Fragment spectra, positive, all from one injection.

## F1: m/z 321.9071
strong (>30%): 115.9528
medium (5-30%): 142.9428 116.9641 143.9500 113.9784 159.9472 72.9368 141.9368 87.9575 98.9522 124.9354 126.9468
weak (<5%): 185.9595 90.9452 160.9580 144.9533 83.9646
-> Likely inorganic or metal-containing ion. Confidence 0.80. Observed at 97 s.

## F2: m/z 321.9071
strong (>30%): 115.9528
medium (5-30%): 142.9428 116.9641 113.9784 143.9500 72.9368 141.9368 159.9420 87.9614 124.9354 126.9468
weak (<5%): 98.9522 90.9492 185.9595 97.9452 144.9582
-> Likely inorganic or metal-containing ion. Confidence 0.80. Observed at 98 s.

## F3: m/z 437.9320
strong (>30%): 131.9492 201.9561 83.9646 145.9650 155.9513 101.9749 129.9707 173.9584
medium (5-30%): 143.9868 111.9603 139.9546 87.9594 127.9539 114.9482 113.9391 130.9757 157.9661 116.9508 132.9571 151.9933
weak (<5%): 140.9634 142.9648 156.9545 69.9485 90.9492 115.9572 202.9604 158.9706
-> Likely inorganic or metal-containing ion. Confidence 0.80. Observed at 142 s.

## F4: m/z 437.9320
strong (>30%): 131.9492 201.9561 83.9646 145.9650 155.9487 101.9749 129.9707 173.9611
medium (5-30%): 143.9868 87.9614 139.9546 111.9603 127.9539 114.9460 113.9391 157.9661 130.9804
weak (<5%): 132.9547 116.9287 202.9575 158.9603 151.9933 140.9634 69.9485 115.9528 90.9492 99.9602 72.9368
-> Likely inorganic or metal-containing ion. Confidence 0.80. Observed at 145 s.

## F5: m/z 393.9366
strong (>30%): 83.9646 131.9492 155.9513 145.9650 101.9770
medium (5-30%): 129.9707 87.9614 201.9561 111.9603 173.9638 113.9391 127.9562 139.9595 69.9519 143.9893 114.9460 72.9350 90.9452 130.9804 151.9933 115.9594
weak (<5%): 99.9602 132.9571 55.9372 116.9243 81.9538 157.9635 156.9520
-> Likely inorganic or metal-containing ion. Confidence 0.80. Observed at 147 s.

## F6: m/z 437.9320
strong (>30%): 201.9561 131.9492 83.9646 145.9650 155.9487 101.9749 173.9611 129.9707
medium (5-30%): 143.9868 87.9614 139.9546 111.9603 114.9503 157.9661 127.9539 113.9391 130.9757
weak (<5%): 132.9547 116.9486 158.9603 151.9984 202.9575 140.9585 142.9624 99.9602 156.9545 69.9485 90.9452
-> Likely inorganic or metal-containing ion. Confidence 0.80. Observed at 150 s.

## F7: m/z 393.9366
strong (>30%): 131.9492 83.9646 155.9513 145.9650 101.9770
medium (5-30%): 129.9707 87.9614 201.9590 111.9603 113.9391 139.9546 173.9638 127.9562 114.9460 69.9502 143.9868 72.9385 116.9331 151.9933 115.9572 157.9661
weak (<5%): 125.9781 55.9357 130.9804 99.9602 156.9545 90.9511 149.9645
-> Likely inorganic or metal-containing ion. Confidence 0.80. Observed at 151 s.

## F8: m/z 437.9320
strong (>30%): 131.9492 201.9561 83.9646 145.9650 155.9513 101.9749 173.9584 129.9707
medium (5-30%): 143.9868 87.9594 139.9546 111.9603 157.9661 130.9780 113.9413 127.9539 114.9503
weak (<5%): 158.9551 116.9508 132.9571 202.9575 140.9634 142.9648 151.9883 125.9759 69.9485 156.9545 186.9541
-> Likely inorganic or metal-containing ion. Confidence 0.80. Observed at 153 s.

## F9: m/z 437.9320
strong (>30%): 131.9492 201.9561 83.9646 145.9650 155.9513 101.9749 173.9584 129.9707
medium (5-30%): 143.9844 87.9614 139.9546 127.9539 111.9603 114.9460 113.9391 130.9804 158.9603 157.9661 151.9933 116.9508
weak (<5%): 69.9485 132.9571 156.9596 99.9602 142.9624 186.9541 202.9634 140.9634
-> Likely inorganic or metal-containing ion. Confidence 0.80. Observed at 156 s.

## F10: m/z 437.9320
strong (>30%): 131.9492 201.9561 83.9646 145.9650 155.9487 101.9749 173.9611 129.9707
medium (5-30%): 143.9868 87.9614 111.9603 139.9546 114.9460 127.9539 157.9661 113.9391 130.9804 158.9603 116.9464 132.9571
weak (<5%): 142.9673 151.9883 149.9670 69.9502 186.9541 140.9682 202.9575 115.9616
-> Likely inorganic or metal-containing ion. Confidence 0.80. Observed at 158 s.

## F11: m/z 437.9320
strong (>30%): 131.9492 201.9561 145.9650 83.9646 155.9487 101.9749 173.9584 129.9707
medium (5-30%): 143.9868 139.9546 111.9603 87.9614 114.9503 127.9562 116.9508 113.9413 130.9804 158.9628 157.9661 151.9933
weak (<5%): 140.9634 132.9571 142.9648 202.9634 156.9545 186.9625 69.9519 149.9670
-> Likely inorganic or metal-containing ion. Confidence 0.80. Observed at 161 s.

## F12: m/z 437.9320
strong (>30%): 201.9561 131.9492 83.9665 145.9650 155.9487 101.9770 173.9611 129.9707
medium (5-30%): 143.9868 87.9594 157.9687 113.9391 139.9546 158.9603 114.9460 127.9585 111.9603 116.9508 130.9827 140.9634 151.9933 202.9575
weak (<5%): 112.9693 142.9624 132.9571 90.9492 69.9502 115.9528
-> Likely inorganic or metal-containing ion. Confidence 0.80. Observed at 163 s.

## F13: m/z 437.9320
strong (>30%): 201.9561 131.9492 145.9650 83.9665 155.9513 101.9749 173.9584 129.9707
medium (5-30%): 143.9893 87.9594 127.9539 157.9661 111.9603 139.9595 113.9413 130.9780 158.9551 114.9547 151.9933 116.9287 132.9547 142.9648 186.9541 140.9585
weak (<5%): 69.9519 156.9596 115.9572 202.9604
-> Likely inorganic or metal-containing ion. Confidence 0.80. Observed at 165 s.

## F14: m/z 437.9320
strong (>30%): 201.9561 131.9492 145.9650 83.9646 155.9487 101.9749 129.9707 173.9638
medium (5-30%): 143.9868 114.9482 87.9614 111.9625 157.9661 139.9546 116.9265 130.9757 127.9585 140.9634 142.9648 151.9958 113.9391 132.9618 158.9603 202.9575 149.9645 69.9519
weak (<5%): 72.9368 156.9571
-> Likely inorganic or metal-containing ion. Confidence 0.80. Observed at 167 s.

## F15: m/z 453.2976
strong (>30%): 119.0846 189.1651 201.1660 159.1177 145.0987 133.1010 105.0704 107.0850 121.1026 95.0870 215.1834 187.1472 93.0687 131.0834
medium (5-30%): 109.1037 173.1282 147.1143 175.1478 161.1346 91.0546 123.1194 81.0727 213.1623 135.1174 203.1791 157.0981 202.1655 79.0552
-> The ion is C29H41O4+. A better scan would help confirm this. Confidence 0.98. Observed at 358 s.

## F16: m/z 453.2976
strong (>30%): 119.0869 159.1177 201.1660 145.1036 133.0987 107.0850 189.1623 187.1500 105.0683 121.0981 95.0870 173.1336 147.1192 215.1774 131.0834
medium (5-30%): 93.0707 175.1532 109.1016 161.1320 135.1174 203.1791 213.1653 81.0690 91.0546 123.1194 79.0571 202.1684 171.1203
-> Peaks explained: 189.1623 C14H21+, 159.1177 C12H15+, 133.0987 C10H13+, 107.0850 C8H11+. The ion is C29H41O4+. Observed at 359 s.

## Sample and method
Species: Syzygium samarangense
Mass spectrometer: Xevo G2-S QTof
Study design: Water decoctions of plant biowaste (fruit peels, bark, leaves) were profiled by untargeted LC-MS/MS to find dye compounds. The design compares chemical profiles between plant species.
Preparation in this study: Fresh plant parts boiled in water (1:20 g/mL, 100 °C, 30 min), lyophilized, resuspended in 50:50 acetonitrile:water at 3 mg/mL; UPLC CSH Fluorophenyl column, positive ESI, Xevo G2-XS QTof, DDA.
Latitude and longitude as deposited: 32.88 N, 117.23 W
Extract: hot water (100 °C, 30 min)
Material: fruit peel water extract
Dataset: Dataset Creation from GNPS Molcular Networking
Tags: Natural Dyes, Colorants
Repository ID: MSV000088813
